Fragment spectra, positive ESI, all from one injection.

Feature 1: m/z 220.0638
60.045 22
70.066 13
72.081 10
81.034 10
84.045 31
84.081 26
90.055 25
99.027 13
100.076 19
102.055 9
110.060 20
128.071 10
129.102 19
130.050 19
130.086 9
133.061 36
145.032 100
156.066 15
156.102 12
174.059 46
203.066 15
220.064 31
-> Best ion formula, uncertain: C8H14NO4S+. This spectrum alone may not be enough to confirm it. Confidence 0.79. tR 8.5 min. CE 35.
Structure candidates for C8H13NO4S [M+H]+, most likely first: 0.13 5-ethoxycarbonylthiomorpholine-3-carboxylic acid, CCOC(=O)C1CSCC(C(=O)O)N1; 0.87 not listed
Peaks: 60.045 C2H6NO+; 70.066 C4H8N+; 72.081 C4H10N+; 81.034 C5H5O+; 84.045 C4H6NO+; 84.081 C5H10N+; 90.055 C3H8NO2+; 99.027 C5H7S+; 100.076 C5H10NO+; 102.055 C4H8NO2+; 110.060 C6H8NO+; 128.071 C6H10NO2+; 130.050 C5H8NO3+; 130.086 C6H12NO2+; 145.032 C6H9O2S+; 156.066 C7H10NO3+; 156.102 C8H14NO2+; 174.059 C7H12NO2S+; 220.064 precursor

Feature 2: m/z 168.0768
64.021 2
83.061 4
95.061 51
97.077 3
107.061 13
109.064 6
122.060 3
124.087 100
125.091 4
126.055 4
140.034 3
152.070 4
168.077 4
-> Likely Spinacine, O=C(O)C1Cc2[nH]cnc2CN1 (C7H9N3O2, [M+H]+). Confidence 0.76. tR 9.3 min. CE 35.
Structure candidates for C7H9N3O2 [M+H]+, most likely first: 0.76 Spinacine, O=C(O)C1Cc2[nH]cnc2CN1; 0.24 not listed
Peaks: 95.061 C5H7N2+; 107.061 C6H7N2+; 124.087 C6H10N3+; 126.055 C6H8NO2+; 168.077 precursor

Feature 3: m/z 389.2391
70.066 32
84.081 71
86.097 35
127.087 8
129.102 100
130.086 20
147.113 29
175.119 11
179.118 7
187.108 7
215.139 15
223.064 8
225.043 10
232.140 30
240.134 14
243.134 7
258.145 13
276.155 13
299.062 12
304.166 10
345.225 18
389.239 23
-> Likely formula C17H32N4O6 ([M+H]+, ion C17H33N4O6+). A better scan would help confirm this. Confidence 0.92. tR 8.3 min. CE 35.
Peaks: 70.066 C4H8N+; 84.081 C5H10N+; 86.097 C5H12N+; 127.087 C6H11N2O+; 129.102 C6H13N2O+; 130.086 C6H12NO2+; 147.113 C6H15N2O2+; 175.119 C6H15N4O2+; 179.118 C10H15N2O+; 187.108 C8H15N2O3+; 215.139 C10H19N2O3+; 240.134 C11H18N3O3+; 243.134 C11H19N2O4+; 258.145 C11H20N3O4+; 276.155 C11H22N3O5+; 304.166 C16H22N3O3+; 389.239 precursor

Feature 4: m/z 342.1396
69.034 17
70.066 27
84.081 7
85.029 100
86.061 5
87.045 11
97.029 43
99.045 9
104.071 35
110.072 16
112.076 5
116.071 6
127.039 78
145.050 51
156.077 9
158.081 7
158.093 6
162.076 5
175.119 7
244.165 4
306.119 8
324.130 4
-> Small ions: 158.093 C6H12N3O2+, 158.081 C7H12NO3+, 156.077 C6H10N3O2+, 127.039 C6H7O3+, 116.071 C5H10NO2+, 112.076 C6H10NO+, 110.072 C5H8N3+, 104.071 C4H10NO2+, 99.045 C5H7O2+, 97.029 C5H5O2+, 87.045 C4H7O2+, 85.029 C4H5O2+, 84.081 C5H10N+, 69.034 C4H5O+. No formula scored well. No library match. tR 9.7 min. CE 35.

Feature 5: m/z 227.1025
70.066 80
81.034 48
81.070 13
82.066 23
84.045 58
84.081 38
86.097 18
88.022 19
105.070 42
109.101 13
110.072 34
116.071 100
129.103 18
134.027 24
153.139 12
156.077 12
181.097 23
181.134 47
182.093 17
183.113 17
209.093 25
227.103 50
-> Neutral losses: H2O to 209.093, CO2 to 183.113, CH2O2 to 181.097. Small ions: 156.077 C6H10N3O2+, 129.103 C6H13N2O+, 116.071 C5H10NO2+, 110.072 C5H8N3+, 109.101 C8H13+, 86.097 C5H12N+, 84.081 C5H10N+, 84.045 C4H6NO+, 82.066 C5H8N+, 81.070 C6H9+, 81.034 C5H5O+, 70.066 C4H8N+. No formula scored well. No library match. tR 8.7 min. CE 35.

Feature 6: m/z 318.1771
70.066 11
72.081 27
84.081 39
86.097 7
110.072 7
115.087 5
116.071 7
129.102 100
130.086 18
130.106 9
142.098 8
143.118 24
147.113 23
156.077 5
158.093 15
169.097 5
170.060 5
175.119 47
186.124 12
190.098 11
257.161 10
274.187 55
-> Best ion formula, uncertain: C12H24N5O5+. Another ion of the same compound would help confirm this. Confidence 0.83. tR 8.1 min. CE 35.
Peaks: 70.066 C4H8N+; 72.081 C4H10N+; 84.081 C5H10N+; 86.097 C5H12N+; 110.072 C5H8N3+; 115.087 C5H11N2O+; 116.071 C5H10NO2+; 129.102 C6H13N2O+; 130.086 C6H12NO2+; 142.098 C6H12N3O+; 143.118 C7H15N2O+; 147.113 C6H15N2O2+; 156.077 C6H10N3O2+; 158.093 C6H12N3O2+; 169.097 C8H13N2O2+; 175.119 C6H15N4O2+; 186.124 C8H16N3O2+; 190.098 C10H12N3O+; 257.161 C11H21N4O3+; 274.187 C11H24N5O3+

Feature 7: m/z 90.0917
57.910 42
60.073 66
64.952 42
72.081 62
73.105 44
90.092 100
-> Composition C4H12NO+; not identified further. A better scan would help confirm this. The spectrum may be mixed. tR 9.1 min. CE 35.

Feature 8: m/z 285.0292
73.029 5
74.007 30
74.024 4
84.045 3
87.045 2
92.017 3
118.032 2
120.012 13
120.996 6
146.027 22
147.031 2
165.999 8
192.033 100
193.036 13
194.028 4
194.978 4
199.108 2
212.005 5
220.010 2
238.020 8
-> Likely formula C8H13NO6S2 ([M+H]+, ion C8H14NO6S2+). Likely class: Carboxylic acids and derivatives. What was isolated is the M+1 isotope of that ion. Confidence 0.90. tR 8.8 min. CE 35.

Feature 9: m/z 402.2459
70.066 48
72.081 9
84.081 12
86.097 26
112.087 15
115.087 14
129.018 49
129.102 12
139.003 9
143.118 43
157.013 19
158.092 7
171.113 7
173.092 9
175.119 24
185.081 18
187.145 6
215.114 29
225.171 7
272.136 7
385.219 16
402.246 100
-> Best ion formula, uncertain: C16H32N7O5+. Confidence 0.60. tR 8.1 min. CE 35.
Structure candidates for C16H31N7O5 [M+H]+, most likely first: 0.19 Ile-Asn-Arg, CCC(C)C(N)C(=O)NC(CC(N)=O)C(=O)NC(CCCN=C(N)N)C(=O)O; 0.05 leucylasparagylarginine, CC(C)CC(N)C(=O)NC(CC(N)=O)C(=O)NC(CCCN=C(N)N)C(=O)O; 0.04 asparagylisoleucylarginine, CCC(C)C(NC(=O)C(N)CC(N)=O)C(=O)NC(CCCN=C(N)N)C(=O)O; 0.72 not listed
Peaks: 70.066 C4H8N+; 72.081 C4H10N+; 84.081 C5H10N+; 86.097 C5H12N+; 112.087 C5H10N3+; 115.087 C5H11N2O+; 129.018 C5H5O4+; 129.102 C6H13N2O+; 143.118 C7H15N2O+; 157.013 C6H5O5+; 158.092 C6H12N3O2+; 171.113 C8H15N2O2+; 173.092 C7H13N2O3+; 175.119 C6H15N4O2+; 185.081 C9H13O4+; 187.145 C9H19N2O2+; 215.114 C8H15N4O3+; 225.171 C11H21N4O+; 272.136 C10H18N5O4+; 385.219 C16H29N6O5+; 402.246 precursor

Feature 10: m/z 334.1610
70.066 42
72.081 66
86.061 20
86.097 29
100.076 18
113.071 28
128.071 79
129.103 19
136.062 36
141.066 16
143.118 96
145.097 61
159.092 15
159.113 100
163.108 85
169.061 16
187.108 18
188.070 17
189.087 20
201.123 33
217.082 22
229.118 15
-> Best ion formula, uncertain: C13H24N3O7+. This spectrum alone may not be enough to confirm it. Confidence 0.75. The spectrum may be mixed. tR 8.2 min. CE 35.
Structure candidates for C13H23N3O7 [M+H]+, most likely first: 0.33 Ser-Val-Glu, CC(C)C(NC(=O)C(N)CO)C(=O)NC(CCC(=O)O)C(=O)O; 0.67 not listed
Peaks: 70.066 C4H8N+; 72.081 C4H10N+; 86.061 C4H8NO+; 86.097 C5H12N+; 100.076 C5H10NO+; 113.071 C5H9N2O+; 128.071 C6H10NO2+; 129.103 C6H13N2O+; 141.066 C6H9N2O2+; 143.118 C7H15N2O+; 145.097 C6H13N2O2+; 159.092 C10H11N2+; 159.113 C7H15N2O2+; 163.108 C6H15N2O3+; 169.061 C7H9N2O3+; 187.108 C8H15N2O3+; 188.070 C11H10NO2+; 189.087 C7H13N2O4+; 201.123 C9H17N2O3+; 217.082 C8H13N2O5+; 229.118 C10H17N2O4+

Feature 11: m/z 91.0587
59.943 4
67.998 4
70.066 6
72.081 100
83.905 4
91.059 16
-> No formula scored well. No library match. tR 9.1 min. CE 35.

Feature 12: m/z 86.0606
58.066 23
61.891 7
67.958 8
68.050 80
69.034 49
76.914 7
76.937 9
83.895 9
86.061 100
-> Likely formula C4H7NO ([M+H]+, ion C4H8NO+). Confidence 0.77. tR 9.0 min. CE 35.
Structure candidates for C4H7NO [M+H]+, most likely first: 0.06 2-Pyrrolidinone, OC1=NCCC1; 0.04 2-amino-3-methylcyclopropan-1-one, CC1C(=O)C1N; 0.04 crotonoamide, CC=CC(N)=O; 0.04 cyclopropanecarboxamide, NC(=O)C1CC1; 0.04 4-methyloxetan-2-imine, CC1CC(=N)O1; 0.78 not listed
Peaks: 58.066 C3H8N+; 68.050 C4H6N+; 69.034 C4H5O+; 86.061 precursor

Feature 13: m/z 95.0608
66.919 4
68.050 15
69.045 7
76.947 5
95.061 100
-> Best ion formula, uncertain: C5H7N2+. Confidence 0.64. tR 8.9 min. CE 35.
Structure candidates for C5H6N2 [M+H]+, most likely first: 0.38 2-methylpyrazine, Cc1cnccn1; 0.10 1-Vinylimidazole, C=Cn1ccnc1; 0.52 not listed
Peaks: 68.050 C4H6N+; 69.045 C3H5N2+; 95.061 precursor

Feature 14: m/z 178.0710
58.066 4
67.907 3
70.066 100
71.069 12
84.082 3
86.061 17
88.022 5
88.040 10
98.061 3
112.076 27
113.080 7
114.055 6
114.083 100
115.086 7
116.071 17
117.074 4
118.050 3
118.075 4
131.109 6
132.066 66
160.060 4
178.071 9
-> Likely formula C6H11NO5 ([M+H]+, ion C6H12NO5+). Likely class: Carboxylic acids and derivatives. Confidence 0.97. tR 8.2 min. CE 35.
Structure candidates for C6H11NO5 [M+H]+, most likely first: 0.13 2-(carboxymethylamino)-3-hydroxybutanoic acid, CC(O)C(NCC(=O)O)C(=O)O; 0.04 N-(2-hydroxyethyl)iminodiacetic acid, O=C(O)CN(CCO)CC(=O)O; 0.03 CC(NC(CO)C(=O)O)C(=O)O (in silico); 0.80 not listed
Peaks: 70.066 C4H8N+; 86.061 C4H8NO+; 88.040 C3H6NO2+; 114.055 C5H8NO2+; 116.071 C5H10NO2+; 132.066 C5H10NO3+; 178.071 precursor

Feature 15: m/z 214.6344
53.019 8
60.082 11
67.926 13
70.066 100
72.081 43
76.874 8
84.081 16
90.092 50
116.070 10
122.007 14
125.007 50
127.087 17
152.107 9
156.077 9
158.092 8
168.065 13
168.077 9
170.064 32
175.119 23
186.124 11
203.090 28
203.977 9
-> No formula scored well. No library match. The spectrum may be mixed. tR 8.8 min. CE 35.

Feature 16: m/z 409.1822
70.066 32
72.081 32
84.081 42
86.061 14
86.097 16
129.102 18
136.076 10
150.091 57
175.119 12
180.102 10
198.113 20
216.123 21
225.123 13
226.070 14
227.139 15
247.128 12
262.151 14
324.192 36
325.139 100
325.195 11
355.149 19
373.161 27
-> Small ions: 150.091 C9H12NO+, 136.076 C8H10NO+, 129.102 C6H13N2O+, 86.097 C5H12N+, 86.061 C4H8NO+, 84.081 C5H10N+, 72.081 C4H10N+, 70.066 C4H8N+. No formula scored well. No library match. tR 8.5 min. CE 35.

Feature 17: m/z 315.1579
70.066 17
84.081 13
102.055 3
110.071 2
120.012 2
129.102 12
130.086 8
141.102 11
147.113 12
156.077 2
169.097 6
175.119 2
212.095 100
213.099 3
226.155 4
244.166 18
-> Small ions: 169.097 C8H13N2O2+, 147.113 C6H15N2O2+, 141.102 C7H13N2O+, 130.086 C6H12NO2+, 129.102 C6H13N2O+, 84.081 C5H10N+, 70.066 C4H8N+. No formula scored well. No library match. tR 9.6 min. CE 35.

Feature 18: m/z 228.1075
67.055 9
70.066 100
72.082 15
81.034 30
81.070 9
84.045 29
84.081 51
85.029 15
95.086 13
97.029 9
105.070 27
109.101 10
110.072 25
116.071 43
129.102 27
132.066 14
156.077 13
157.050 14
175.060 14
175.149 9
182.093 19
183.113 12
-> Best ion formula, uncertain: C7H18NO7+. Confidence 0.69. tR 8.6 min. CE 35.
Peaks: 67.055 C5H7+; 70.066 C4H8N+; 72.082 C4H10N+; 81.034 C5H5O+; 81.070 C6H9+; 84.045 C4H6NO+; 84.081 C5H10N+; 85.029 C4H5O2+; 97.029 C5H5O2+; 116.071 C5H10NO2+; 132.066 C5H10NO3+; 157.050 C7H9O4+; 175.060 C7H11O5+

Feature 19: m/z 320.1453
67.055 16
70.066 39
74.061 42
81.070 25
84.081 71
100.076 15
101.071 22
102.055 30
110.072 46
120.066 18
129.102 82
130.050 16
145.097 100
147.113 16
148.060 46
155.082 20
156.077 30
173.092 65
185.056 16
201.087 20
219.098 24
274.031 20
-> Best ion formula, uncertain: C12H22N3O7+. Confidence 0.82. tR 9.3 min. CE 35.
Structure candidates for C12H21N3O7 [M+H]+, most likely first: 0.15 Thr-Ala-Glu, CC(NC(=O)C(N)C(C)O)C(=O)NC(CCC(=O)O)C(=O)O; 0.05 NCCCCC(NC(=O)NC(CCC(=O)O)C(=O)O)C(=O)O; 0.05 Ala-Thr-Glu, CC(N)C(=O)NC(C(=O)NC(CCC(=O)O)C(=O)O)C(C)O; 0.04 Glu-Ala-Thr, CC(NC(=O)C(N)CCC(=O)O)C(=O)NC(C(=O)O)C(C)O; 0.71 not listed
Peaks: 67.055 C5H7+; 70.066 C4H8N+; 74.061 C3H8NO+; 81.070 C6H9+; 84.081 C5H10N+; 100.076 C5H10NO+; 101.071 C4H9N2O+; 102.055 C4H8NO2+; 110.072 C5H8N3+; 120.066 C4H10NO3+; 129.102 C6H13N2O+; 130.050 C5H8NO3+; 145.097 C6H13N2O2+; 147.113 C6H15N2O2+; 148.060 C5H10NO4+; 155.082 C7H11N2O2+; 156.077 C6H10N3O2+; 173.092 C7H13N2O3+; 185.056 C7H9N2O4+; 201.087 C8H13N2O4+; 219.098 C8H15N2O5+

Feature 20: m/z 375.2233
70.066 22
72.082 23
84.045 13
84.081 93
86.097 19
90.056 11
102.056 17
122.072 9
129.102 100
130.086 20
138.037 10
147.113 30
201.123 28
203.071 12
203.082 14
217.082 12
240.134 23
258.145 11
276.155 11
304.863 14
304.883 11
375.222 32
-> Tentatively glutamylvalyllysine, CC(C)C(NC(=O)C(N)CCC(=O)O)C(=O)NC(CCCCN)C(=O)O or a related isomer (C16H30N4O6, [M+H]+). Likely class: Polypeptides. Confidence 0.52. tR 9.1 min. CE 35.
Structure candidates for C16H30N4O6 [M+H]+, most likely first: 0.52 glutamylvalyllysine, CC(C)C(NC(=O)C(N)CCC(=O)O)C(=O)NC(CCCCN)C(=O)O; 0.48 not listed
Peaks: 70.066 C4H8N+; 72.082 C4H10N+; 84.045 C4H6NO+; 84.081 C5H10N+; 86.097 C5H12N+; 90.056 C3H8NO2+; 102.056 C4H8NO2+; 122.072 C6H8N3+; 129.102 C6H13N2O+; 130.086 C6H12NO2+; 147.113 C6H15N2O2+; 201.123 C9H17N2O3+; 203.071 C12H11O3+; 203.082 C11H11N2O2+; 217.082 C8H13N2O5+; 240.134 C11H18N3O3+; 258.145 C11H20N3O4+; 375.222 precursor

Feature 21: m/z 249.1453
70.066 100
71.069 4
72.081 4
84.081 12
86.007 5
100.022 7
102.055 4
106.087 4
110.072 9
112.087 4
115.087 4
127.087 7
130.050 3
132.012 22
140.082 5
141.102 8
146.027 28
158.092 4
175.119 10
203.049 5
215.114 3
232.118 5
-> Small ions: 141.102 C7H13N2O+, 127.087 C6H11N2O+, 110.072 C5H8N3+, 84.081 C5H10N+, 70.066 C4H8N+. Candidate ion formulas, none certain: C11H25N2S2+ (34% of fragment height). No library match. tR 8.4 min. CE 35.

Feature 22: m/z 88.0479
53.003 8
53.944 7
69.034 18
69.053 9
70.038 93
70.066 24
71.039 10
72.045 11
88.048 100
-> Neutral losses: H2O to 70.038. No formula scored well. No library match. The spectrum may be mixed. tR 9.6 min. CE 35.

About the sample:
Organism or sample type: Bacteroides thetaiotaomicron
MS platform: Thermo Q-Exactive HF
Time: 24 h
Strain: ATCC 29148
Treatment: 13C-labelled inulin tracer
Material: microbial cells
Method: HILIC-HRMS
Dataset: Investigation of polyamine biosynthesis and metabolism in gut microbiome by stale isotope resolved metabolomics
